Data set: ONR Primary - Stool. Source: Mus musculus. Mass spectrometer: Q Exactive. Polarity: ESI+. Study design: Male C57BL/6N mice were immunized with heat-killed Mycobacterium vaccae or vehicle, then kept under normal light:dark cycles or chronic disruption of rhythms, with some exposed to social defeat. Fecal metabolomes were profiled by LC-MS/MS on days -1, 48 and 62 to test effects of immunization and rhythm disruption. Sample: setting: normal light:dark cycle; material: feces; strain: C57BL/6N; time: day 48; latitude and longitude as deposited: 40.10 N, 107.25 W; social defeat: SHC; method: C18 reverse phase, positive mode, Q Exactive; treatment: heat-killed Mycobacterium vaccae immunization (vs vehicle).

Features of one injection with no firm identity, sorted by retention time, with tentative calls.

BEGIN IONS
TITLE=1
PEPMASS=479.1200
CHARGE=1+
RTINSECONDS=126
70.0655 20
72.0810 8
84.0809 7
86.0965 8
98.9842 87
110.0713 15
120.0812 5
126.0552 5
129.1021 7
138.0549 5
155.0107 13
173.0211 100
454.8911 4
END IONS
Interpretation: Low-mass fragments fit 110.0713 C5H8N3+, 86.0965 C5H12N+, 84.0809 C5H10N+, 72.0810 C4H10N+, 70.0655 C4H8N+. Often a marker: 70.0655 (proline immonium); isomers are possible. Formula candidates: C13H28N4O11PS+ (score 0.15, explains 90%).

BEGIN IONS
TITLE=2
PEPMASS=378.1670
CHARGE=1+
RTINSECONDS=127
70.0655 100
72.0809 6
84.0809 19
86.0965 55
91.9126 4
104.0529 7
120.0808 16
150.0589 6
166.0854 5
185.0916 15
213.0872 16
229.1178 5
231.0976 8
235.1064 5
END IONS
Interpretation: [M+H]+ of C18H23N3O6; probably Pro-Asp-Phe, O=C(O)CC(NC(=O)C1CCCN1)C(=O)NC(Cc1ccccc1)C(=O)O or a near isomer.
Candidates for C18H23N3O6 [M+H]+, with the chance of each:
  Pro-Asp-Phe, O=C(O)CC(NC(=O)C1CCCN1)C(=O)NC(Cc1ccccc1)C(=O)O: 0.74
  something else: 0.26
Peak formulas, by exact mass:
  70.0655 C4H8N+
  72.0809 C4H10N+
  84.0809 C5H10N+
  86.0965 C5H12N+
  120.0808 C8H10N+
  166.0854 C9H12NO2+
  185.0916 C8H13N2O3+
  213.0872 C9H13N2O4+
  229.1178 C10H17N2O4+
  231.0976 C9H15N2O5+

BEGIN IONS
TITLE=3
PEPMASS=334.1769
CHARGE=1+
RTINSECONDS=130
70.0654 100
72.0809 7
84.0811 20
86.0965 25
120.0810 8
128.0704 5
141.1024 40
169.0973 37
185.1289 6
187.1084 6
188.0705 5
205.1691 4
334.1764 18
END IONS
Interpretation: Ion formula probably C17H24N3O4+.
Peak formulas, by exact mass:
  70.0654 C4H8N+
  72.0809 C4H10N+
  84.0811 C5H10N+
  86.0965 C5H12N+
  120.0810 C8H10N+
  128.0704 C6H10NO2+
  141.1024 C7H13N2O+
  169.0973 C8H13N2O2+
  185.1289 C9H17N2O2+
  187.1084 C8H15N2O3+
  188.0705 C11H10NO2+
  205.1691 C13H21N2+
  334.1764 precursor

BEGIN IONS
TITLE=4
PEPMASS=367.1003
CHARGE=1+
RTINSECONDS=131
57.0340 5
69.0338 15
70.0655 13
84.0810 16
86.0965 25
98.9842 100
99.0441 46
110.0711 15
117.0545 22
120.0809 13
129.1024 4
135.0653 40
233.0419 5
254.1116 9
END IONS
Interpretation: Low-mass fragments fit 120.0809 C8H10N+, 117.0545 C5H9O3+, 110.0711 C5H8N3+, 99.0441 C5H7O2+, 86.0965 C5H12N+, 84.0810 C5H10N+, 70.0655 C4H8N+, 69.0338 C4H5O+. Often a marker: 110.0711 (histidine immonium), 86.0965 (leucine or isoleucine immonium), 84.0810 (lysine or pipecolate immonium); isomers are possible.

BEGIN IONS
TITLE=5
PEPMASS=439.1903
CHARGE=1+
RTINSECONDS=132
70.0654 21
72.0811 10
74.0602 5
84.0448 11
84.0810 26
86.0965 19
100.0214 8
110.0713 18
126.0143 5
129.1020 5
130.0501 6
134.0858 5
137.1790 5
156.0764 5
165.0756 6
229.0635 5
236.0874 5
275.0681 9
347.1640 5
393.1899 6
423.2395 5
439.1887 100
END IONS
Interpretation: Low-mass fragments fit 156.0764 C6H10N3O2+, 130.0501 C5H8NO3+, 110.0713 C5H8N3+, 86.0965 C5H12N+, 84.0810 C5H10N+, 84.0448 C4H6NO+, 74.0602 C3H8NO+, 72.0811 C4H10N+, 70.0654 C4H8N+. Often a marker: 110.0713 (histidine immonium), 86.0965 (leucine or isoleucine immonium), 84.0810 (lysine or pipecolate immonium); isomers are possible.

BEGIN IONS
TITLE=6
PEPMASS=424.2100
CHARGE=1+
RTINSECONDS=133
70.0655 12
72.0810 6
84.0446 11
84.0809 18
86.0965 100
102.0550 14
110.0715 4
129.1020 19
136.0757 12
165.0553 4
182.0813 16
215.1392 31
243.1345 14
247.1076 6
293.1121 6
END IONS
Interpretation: Tentatively Ile-Glu-Tyr, CCC(C)C(N)C(=O)NC(CCC(=O)O)C(=O)NC(Cc1ccc(O)cc1)C(=O)O or a related isomer (C20H29N3O7, [M+H]+).
Candidates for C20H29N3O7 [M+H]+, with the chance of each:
  Leu-Glu-Tyr, CC(C)CC(N)C(=O)NC(CCC(=O)O)C(=O)NC(Cc1ccc(O)cc1)C(=O)O: 0.06
  Ile-Glu-Tyr, CCC(C)C(N)C(=O)NC(CCC(=O)O)C(=O)NC(Cc1ccc(O)cc1)C(=O)O: 0.06
  something else: 0.88
Peak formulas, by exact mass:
  70.0655 C4H8N+
  72.0810 C4H10N+
  84.0446 C4H6NO+
  84.0809 C5H10N+
  86.0965 C5H12N+
  102.0550 C4H8NO2+
  110.0715 C5H8N3+
  129.1020 C6H13N2O+
  136.0757 C8H10NO+
  165.0553 C9H9O3+
  182.0813 C9H12NO3+
  215.1392 C10H19N2O3+
  243.1345 C11H19N2O4+
  247.1076 C13H15N2O3+
  293.1121 C14H17N2O5+

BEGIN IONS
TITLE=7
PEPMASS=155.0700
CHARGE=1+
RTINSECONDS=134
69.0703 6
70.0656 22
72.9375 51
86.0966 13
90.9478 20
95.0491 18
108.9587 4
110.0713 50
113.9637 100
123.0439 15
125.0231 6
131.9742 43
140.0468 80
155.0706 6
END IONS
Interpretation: Losses from the precursor: CH4O to 123.0439, C2H4O2 to 95.0491. Low-mass fragments fit 110.0713 C5H8N3+, 95.0491 C6H7O+, 69.0703 C5H9+. Often a marker: 110.0713 (histidine immonium); isomers are possible.

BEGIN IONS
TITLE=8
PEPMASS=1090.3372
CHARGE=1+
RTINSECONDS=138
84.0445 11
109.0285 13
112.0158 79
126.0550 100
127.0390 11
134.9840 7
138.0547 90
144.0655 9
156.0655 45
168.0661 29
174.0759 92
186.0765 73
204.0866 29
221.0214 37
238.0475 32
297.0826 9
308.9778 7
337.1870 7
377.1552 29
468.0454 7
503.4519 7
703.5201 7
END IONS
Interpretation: Low-mass fragments fit 168.0661 C8H10NO3+, 156.0655 C7H10NO3+, 144.0655 C6H10NO3+, 127.0390 C6H7O3+, 126.0550 C6H8NO2+, 109.0285 C6H5O2+, 84.0445 C4H6NO+.

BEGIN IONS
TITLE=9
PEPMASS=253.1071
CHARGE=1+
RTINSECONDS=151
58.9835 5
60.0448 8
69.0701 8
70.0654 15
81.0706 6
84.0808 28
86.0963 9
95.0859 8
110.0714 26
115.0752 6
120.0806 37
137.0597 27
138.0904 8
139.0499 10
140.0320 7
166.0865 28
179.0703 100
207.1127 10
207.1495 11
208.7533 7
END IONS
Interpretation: Low-mass fragments fit 120.0806 C8H10N+, 110.0714 C5H8N3+, 95.0859 C7H11+, 86.0963 C5H12N+, 84.0808 C5H10N+, 81.0706 C6H9+, 70.0654 C4H8N+, 69.0701 C5H9+, 60.0448 C2H6NO+. Often a marker: 120.0806 (phenylalanine immonium), 110.0714 (histidine immonium), 84.0808 (lysine or pipecolate immonium); isomers are possible.

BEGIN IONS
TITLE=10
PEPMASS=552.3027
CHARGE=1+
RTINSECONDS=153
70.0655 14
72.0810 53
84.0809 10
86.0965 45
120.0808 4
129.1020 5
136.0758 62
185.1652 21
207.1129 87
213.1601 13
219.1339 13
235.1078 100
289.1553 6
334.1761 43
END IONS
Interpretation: Low-mass fragments fit 136.0758 C8H10NO+, 86.0965 C5H12N+, 84.0809 C5H10N+, 72.0810 C4H10N+, 70.0655 C4H8N+. Often a marker: 136.0758 (tyrosine immonium), 86.0965 (leucine or isoleucine immonium); isomers are possible.

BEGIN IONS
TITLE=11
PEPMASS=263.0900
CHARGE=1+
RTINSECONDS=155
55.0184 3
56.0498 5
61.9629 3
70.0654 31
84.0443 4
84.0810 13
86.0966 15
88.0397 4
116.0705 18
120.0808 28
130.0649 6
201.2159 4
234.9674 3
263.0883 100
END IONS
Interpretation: Low-mass fragments fit 130.0649 C9H8N+, 120.0808 C8H10N+, 116.0705 C5H10NO2+, 88.0397 C3H6NO2+, 86.0966 C5H12N+, 84.0810 C5H10N+, 84.0443 C4H6NO+, 70.0654 C4H8N+, 56.0498 C3H6N+, 55.0184 C3H3O+. Often a marker: 130.0649 (indole methylene), 120.0808 (phenylalanine immonium), 86.0966 (leucine or isoleucine immonium); isomers are possible.

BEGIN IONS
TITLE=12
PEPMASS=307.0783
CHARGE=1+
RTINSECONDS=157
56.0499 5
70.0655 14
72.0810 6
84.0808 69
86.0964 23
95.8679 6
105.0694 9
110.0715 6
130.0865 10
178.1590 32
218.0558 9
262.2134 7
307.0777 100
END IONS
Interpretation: Low-mass fragments fit 105.0694 C8H9+, 86.0964 C5H12N+, 84.0808 C5H10N+, 72.0810 C4H10N+, 70.0655 C4H8N+, 56.0499 C3H6N+. Often a marker: 86.0964 (leucine or isoleucine immonium), 84.0808 (lysine or pipecolate immonium), 70.0655 (proline immonium); isomers are possible.

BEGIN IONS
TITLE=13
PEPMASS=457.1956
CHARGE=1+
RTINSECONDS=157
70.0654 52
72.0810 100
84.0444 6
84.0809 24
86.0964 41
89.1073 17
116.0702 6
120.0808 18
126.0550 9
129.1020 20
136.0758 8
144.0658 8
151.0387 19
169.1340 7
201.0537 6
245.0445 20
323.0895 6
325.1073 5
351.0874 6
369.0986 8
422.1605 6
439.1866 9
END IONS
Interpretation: Formula candidates: C24H29N2O7+ (score 0.76, explains 94%). Top candidate: [M+H]+ of C24H28N2O7. If C24H29N2O7+: main product ions: 439.1866 C24H27N2O6+, 422.1605 C24H24NO6+, 369.0986 C20H17O7+, 325.1073 C19H17O5+, 245.0445 C13H9O5+, 201.0537 C12H9O3+, 169.1340 C9H17N2O+, 151.0387 C8H7O3+, 144.0658 C6H10NO3+, 136.0758 C8H10NO+, 129.1020 C6H13N2O+, 126.0550 C6H8NO2+, 120.0808 C8H10N+, 116.0702 C5H10NO2+, 89.1073 C4H13N2+, 86.0964 C5H12N+, 84.0809 C5H10N+, 84.0444 C4H6NO+, 72.0810 C4H10N+, 70.0654 C4H8N+.

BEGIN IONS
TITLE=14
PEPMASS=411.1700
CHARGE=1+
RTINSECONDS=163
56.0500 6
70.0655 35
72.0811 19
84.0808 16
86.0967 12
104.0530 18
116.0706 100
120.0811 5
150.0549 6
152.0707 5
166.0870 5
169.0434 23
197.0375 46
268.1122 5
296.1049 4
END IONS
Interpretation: Low-mass fragments fit 116.0706 C5H10NO2+, 86.0967 C5H12N+, 84.0808 C5H10N+, 72.0811 C4H10N+, 70.0655 C4H8N+, 56.0500 C3H6N+. Often a marker: 84.0808 (lysine or pipecolate immonium), 70.0655 (proline immonium); isomers are possible.

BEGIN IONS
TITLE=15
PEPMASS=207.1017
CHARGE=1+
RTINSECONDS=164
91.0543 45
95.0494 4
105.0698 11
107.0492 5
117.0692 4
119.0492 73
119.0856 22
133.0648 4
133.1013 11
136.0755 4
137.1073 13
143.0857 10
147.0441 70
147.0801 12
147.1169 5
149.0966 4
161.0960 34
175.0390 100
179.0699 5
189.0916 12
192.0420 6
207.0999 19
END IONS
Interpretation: The ion is C12H15O3+.
Peak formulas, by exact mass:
  91.0543 C7H7+
  95.0494 C6H7O+
  105.0698 C8H9+
  107.0492 C7H7O+
  117.0692 C9H9+ loss of C3H6O3
  119.0492 C8H7O+ loss of C4H8O2
  119.0856 C9H11+ loss of C3H4O3
  133.0648 C9H9O+ loss of C3H6O2
  133.1013 C10H13+ loss of C2H2O3
  143.0857 C11H11+ loss of CH2O2 + H2O
  147.0441 C9H7O2+ loss of C3H8O
  147.0801 C10H11O+ loss of C2H4O2
  149.0966 C10H13O+ loss of C2H2O2
  161.0960 C11H13O+ loss of CH2O2
  179.0699 C10H11O3+ loss of C2H4
  189.0916 C12H13O2+ loss of H2O
  207.0999 precursor
